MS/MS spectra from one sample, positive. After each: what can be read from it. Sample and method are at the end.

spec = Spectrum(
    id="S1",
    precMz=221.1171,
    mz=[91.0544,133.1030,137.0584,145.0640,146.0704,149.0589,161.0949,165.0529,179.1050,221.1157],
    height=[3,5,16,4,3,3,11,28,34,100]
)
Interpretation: Best ion formula, uncertain: C13H17O3+. May be an in-source fragment. RT 52 s.

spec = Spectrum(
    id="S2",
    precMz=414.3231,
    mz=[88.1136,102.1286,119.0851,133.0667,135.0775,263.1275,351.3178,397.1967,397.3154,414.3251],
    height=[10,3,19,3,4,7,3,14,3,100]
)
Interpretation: Small ions: 119.0851 C9H11+, 102.1286 C6H16N+. RT 54 s.

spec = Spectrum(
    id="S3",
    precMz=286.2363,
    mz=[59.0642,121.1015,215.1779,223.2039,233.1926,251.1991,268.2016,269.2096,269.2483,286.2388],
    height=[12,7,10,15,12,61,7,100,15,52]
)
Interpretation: Best ion formula, uncertain: C16H32NO3+. RT 55 s.
Assigned peaks: 286.2388 C16H32NO3+ precursor; 269.2096 C16H29O3+ (NH3 lost); 251.1991 C16H27O2+ (H2O + NH3 lost); 223.2039 C15H27O+ (CH5NO2 lost); 215.1779 C16H23+ (H9NO3 lost); 121.1015 C9H13+

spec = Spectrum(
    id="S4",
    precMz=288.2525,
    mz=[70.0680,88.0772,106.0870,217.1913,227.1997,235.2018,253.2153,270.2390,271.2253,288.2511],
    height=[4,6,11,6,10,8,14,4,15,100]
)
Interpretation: Composition C16H34NO3+; not identified further. A better scan would help confirm this. RT 55 s.

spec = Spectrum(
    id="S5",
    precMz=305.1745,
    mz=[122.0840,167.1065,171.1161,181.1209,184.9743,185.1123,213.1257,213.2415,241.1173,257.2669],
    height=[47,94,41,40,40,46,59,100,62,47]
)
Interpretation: Best ion formula, uncertain: C18H25O4+. RT 55 s.

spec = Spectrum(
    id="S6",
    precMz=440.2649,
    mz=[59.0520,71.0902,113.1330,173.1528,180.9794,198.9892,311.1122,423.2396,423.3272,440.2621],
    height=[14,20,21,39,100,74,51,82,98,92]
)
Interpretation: [M+NH4]+ of C20H38O7S; probably Docusate, CCCCC(CC)COC(=O)CC(C(=O)OCC(CC)CCCC)S(=O)(=O)O or a near isomer. Likely class: Fatty Acyls. RT 56 s.
Assigned peaks: 440.2621 C20H42NO7S+ precursor; 423.2396 C20H39O7S+ (NH3 lost); 198.9892 C4H7O7S+; 180.9794 C4H5O6S+; 173.1528 C10H21O2+; 113.1330 C8H17+
Structure candidates for C20H38O7S [M+NH4]+, most likely first: Docusate, CCCCC(CC)COC(=O)CC(C(=O)OCC(CC)CCCC)S(=O)(=O)O: 0.39; 1,4-dioctoxy-1,4-dioxobutane-2-sulfonic acid, CCCCCCCCOC(=O)CC(C(=O)OCCCCCCCC)S(=O)(=O)O: 0.19; 1,4-bis(2-methylheptoxy)-1,4-dioxobutane-2-sulfonic acid, CCCCCC(C)COC(=O)CC(C(=O)OCC(C)CCCCC)S(=O)(=O)O: 0.08; 1,4-di(octan-3-yloxy)-1,4-dioxobutane-2-sulfonic acid, CCCCCC(CC)OC(=O)CC(C(=O)OC(CC)CCCCC)S(=O)(=O)O: 0.06; 1,4-di(octan-2-yloxy)-1,4-dioxobutane-2-sulfonic acid, CCCCCCC(C)OC(=O)CC(C(=O)OC(C)CCCCCC)S(=O)(=O)O: 0.06; something else: 0.22

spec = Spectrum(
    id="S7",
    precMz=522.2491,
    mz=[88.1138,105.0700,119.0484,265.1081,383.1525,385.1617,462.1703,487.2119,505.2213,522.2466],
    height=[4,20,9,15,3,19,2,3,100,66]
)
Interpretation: Precursor loses NH3 to 505.2213. Small ions: 105.0700 C8H9+. Candidate ion formulas, none certain: C25H41NNaO7S+ 0.22. RT 56 s.

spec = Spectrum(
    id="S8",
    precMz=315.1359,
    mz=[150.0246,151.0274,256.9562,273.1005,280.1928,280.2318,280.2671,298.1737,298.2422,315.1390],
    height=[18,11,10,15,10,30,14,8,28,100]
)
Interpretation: No annotation. RT 58 s.

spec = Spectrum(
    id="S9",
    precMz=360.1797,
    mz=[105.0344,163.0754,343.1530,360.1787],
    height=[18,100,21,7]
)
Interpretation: Tentatively Di(propylene glycol) dibenzoate, CC(COCC(C)OC(=O)c1ccccc1)OC(=O)c1ccccc1 or a related isomer (C20H22O5, [M+NH4]+). RT 58 s.
Assigned peaks: 360.1787 C20H26NO5+ precursor; 343.1530 C20H23O5+ (NH3 lost); 163.0754 C10H11O2+; 105.0344 C7H5O+
Structure candidates for C20H22O5 [M+NH4]+, most likely first: Di(propylene glycol) dibenzoate, CC(COCC(C)OC(=O)c1ccccc1)OC(=O)c1ccccc1: 0.40; 3-(3-benzoyloxypropoxy)propyl benzoate, O=C(OCCCOCCCOC(=O)c1ccccc1)c1ccccc1: 0.08; 2-(2-benzoyloxypropoxy)propyl benzoate, CC(COC(=O)c1ccccc1)OCC(C)OC(=O)c1ccccc1: 0.04; 2-(1-benzoyloxypropan-2-yloxy)propyl benzoate, CC(COC(=O)c1ccccc1)OC(C)COC(=O)c1ccccc1: 0.03; something else: 0.45

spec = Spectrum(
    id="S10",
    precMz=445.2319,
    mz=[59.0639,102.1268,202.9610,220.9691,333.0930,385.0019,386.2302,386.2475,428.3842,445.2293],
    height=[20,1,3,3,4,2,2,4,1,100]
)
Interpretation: Best ion formula, uncertain: C24H33N2O6+. This ion alone may not settle the call. RT 59 s.

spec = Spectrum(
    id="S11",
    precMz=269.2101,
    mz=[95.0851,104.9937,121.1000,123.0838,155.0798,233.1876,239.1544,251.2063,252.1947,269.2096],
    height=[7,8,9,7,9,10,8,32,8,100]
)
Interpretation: Best ion formula, uncertain: C16H29O3+. RT 60 s.

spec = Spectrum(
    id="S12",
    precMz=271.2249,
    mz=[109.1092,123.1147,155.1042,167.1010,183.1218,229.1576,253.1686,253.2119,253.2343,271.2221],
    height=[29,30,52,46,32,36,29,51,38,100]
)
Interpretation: Best ion formula, uncertain: C16H31O3+. A better scan would help confirm this. RT 60 s.

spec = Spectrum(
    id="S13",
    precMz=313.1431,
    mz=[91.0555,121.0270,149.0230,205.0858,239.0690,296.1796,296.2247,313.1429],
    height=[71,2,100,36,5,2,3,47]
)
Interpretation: [M+H]+ of C19H20O4; probably Benzyl butyl phthalate, CCCCOC(=O)c1ccccc1C(=O)OCc1ccccc1 or a near isomer. Likely class: Benzene and substituted derivatives. RT 60 s.
Assigned peaks: 313.1429 C19H21O4+ precursor; 239.0690 C15H11O3+ (C4H10O lost); 205.0858 C12H13O3+; 149.0230 C8H5O3+
Structure candidates for C19H20O4 [M+H]+, most likely first: Benzyl butyl phthalate, CCCCOC(=O)c1ccccc1C(=O)OCc1ccccc1: 0.45; something else: 0.55

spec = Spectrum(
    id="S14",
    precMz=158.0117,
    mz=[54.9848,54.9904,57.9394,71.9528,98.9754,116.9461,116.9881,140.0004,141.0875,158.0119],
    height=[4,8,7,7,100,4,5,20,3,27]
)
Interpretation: Reads as inorganic or metal-containing ion. RT 62 s.

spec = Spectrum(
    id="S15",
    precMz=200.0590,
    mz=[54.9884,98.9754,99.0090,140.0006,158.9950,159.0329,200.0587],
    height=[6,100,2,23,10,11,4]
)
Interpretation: Probably not a sample metabolite as such: calcium adduct ion, CaC7H14NO3+. RT 62 s.

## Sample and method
Organism or sample type: Homo sapiens
Genotype: scrambled shRNA control
Strain: GSC 8-11
Material: cultured cells
Title: Metabolomics Workbench ST000819 - GNPS - Looking for changes in lipid levels with knock out of ACADM (shACADM) (part II)
Accession: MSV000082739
